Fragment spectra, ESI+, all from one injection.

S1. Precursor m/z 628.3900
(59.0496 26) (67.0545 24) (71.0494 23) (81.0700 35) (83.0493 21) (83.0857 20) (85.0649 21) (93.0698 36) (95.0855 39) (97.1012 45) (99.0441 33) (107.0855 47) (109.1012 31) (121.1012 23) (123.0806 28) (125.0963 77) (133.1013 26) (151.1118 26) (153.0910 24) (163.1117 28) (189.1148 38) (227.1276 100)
By mass alone: 133.1013 C10H13+, 109.1012 C8H13+, 107.0855 C8H11+, 97.1012 C7H13+, 95.0855 C7H11+, 93.0698 C7H9+, 83.0857 C6H11+, 81.0700 C6H9+, 67.0545 C5H7+, 59.0496 C3H7O+. Formula candidates: C29H58NO13+ (score 0.12, explains 100%). Retention time: 5.0 min.

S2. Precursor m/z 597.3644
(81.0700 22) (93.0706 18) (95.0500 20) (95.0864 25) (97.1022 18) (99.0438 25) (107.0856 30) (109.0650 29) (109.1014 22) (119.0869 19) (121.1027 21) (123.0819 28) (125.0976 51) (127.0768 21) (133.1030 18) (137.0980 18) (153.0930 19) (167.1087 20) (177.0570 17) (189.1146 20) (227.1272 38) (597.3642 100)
Tentative composition C33H49N4O6+. Class: Tetrapyrroles and derivatives. This scan alone may not settle the call. Retention time: 4.6 min.
Peaks:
81.0700 = C6H9+
93.0706 = C7H9+
95.0500 = C6H7O+
95.0864 = C7H11+
97.1022 = C7H13+
99.0438 = C5H7O2+
107.0856 = C8H11+
109.0650 = C7H9O+
109.1014 = C8H13+
177.0570 = C13H7N+•
227.1272 = C12H19O4+
597.3642 = C33H49N4O6+ (precursor)

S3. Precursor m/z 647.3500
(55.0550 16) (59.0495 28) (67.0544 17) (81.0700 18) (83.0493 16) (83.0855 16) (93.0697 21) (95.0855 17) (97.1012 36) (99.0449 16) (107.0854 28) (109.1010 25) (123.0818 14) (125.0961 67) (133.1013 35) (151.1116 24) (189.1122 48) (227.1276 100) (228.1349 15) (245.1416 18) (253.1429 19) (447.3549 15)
By mass alone: 133.1013 C10H13+, 109.1010 C8H13+, 107.0854 C8H11+, 99.0449 C5H7O2+, 97.1012 C7H13+, 95.0855 C7H11+, 93.0697 C7H9+, 83.0855 C6H11+, 81.0700 C6H9+, 67.0544 C5H7+, 59.0495 C3H7O+, 55.0550 C4H7+. Retention time: 4.7 min.

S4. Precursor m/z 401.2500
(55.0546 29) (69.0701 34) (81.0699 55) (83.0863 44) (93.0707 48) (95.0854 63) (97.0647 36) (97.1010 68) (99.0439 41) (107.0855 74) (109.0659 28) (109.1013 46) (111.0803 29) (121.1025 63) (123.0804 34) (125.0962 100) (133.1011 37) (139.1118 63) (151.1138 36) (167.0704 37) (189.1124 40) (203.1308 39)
By mass alone: 133.1011 C10H13+, 109.1013 C8H13+, 109.0659 C7H9O+, 107.0855 C8H11+, 97.1010 C7H13+, 95.0854 C7H11+, 93.0707 C7H9+, 83.0863 C6H11+, 81.0699 C6H9+, 69.0701 C5H9+, 55.0546 C4H7+. Retention time: 4.0 min.

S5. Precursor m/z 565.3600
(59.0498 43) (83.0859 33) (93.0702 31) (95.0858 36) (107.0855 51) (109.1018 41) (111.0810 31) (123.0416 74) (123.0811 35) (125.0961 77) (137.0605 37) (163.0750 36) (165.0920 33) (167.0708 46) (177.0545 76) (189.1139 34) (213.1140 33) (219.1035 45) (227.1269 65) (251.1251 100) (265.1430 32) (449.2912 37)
By mass alone: 165.0920 C10H13O2+, 111.0810 C7H11O+, 109.1018 C8H13+, 107.0855 C8H11+, 95.0858 C7H11+, 93.0702 C7H9+, 83.0859 C6H11+, 59.0498 C3H7O+. Retention time: 4.1 min.

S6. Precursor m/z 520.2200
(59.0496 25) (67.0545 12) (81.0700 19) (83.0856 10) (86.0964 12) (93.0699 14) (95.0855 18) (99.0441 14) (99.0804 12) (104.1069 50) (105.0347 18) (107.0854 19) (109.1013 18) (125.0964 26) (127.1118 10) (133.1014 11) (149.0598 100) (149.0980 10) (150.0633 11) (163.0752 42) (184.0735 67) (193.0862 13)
By mass alone: 133.1014 C10H13+, 109.1013 C8H13+, 107.0854 C8H11+, 104.1069 C5H14NO+, 95.0855 C7H11+, 93.0699 C7H9+, 86.0964 C5H12N+, 83.0856 C6H11+, 81.0700 C6H9+, 67.0545 C5H7+, 59.0496 C3H7O+. Commonly read as 104.1069 (choline), though other structures fit. Retention time: 5.0 min.

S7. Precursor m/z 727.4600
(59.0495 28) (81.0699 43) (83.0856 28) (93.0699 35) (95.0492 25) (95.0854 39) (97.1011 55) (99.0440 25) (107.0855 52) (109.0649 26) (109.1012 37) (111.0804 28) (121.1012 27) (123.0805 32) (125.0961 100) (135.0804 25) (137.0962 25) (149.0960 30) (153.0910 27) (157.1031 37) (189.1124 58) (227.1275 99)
By mass alone: 109.1012 C8H13+, 107.0855 C8H11+, 97.1011 C7H13+, 95.0854 C7H11+, 93.0699 C7H9+, 83.0856 C6H11+, 81.0699 C6H9+, 59.0495 C3H7O+. Formula candidates: C39H67O12+ (score 0.22, explains 95%). Retention time: 5.0 min.

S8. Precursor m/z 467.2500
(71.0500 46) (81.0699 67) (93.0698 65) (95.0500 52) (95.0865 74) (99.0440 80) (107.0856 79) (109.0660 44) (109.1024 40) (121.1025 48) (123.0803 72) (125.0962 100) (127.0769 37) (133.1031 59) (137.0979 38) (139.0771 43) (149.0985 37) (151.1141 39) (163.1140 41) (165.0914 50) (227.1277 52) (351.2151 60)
By mass alone: 107.0856 C8H11+, 95.0865 C7H11+, 95.0500 C6H7O+, 93.0698 C7H9+, 81.0699 C6H9+, 71.0500 C4H7O+. Retention time: 4.4 min.

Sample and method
Organism or sample type: Homo sapiens
MS platform: Q Exactive
Preparation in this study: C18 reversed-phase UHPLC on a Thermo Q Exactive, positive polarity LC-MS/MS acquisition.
Method: C18 RP-UHPLC, positive mode, Q Exactive
Material: feces
Title: ONR HumanStudy
Tags: Sleep
